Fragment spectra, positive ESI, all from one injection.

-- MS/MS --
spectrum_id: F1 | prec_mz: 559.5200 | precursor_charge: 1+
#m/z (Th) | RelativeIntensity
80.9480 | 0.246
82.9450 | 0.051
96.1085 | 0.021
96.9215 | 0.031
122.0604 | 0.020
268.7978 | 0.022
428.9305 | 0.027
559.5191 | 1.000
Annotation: Likely inorganic or metal-containing ion. This scan alone may not settle the call. Observed at 8.1 min.

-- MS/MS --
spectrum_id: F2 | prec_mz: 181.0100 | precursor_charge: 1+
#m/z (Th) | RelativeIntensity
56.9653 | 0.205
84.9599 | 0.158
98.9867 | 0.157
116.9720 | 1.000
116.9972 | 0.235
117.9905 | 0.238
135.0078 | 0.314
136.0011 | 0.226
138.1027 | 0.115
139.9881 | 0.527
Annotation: Likely inorganic or metal-containing ion. This scan alone may not settle the call. Observed at 8.1 min.

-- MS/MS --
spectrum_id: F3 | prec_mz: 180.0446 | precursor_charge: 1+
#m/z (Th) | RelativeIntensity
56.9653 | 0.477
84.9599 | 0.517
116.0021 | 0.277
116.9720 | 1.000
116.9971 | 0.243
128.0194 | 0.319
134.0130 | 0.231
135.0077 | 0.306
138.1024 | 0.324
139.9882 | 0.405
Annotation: No confident match or formula. Observed at 8.1 min.

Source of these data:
Source given for the study: environmental samples
Mass spectrometer: Q Exactive
Study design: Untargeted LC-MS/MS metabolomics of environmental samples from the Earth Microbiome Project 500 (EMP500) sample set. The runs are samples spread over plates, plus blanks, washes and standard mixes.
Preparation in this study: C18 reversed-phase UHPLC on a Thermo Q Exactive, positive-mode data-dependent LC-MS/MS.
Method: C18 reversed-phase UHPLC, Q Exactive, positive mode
Dataset: EMP 500 Metabolomics
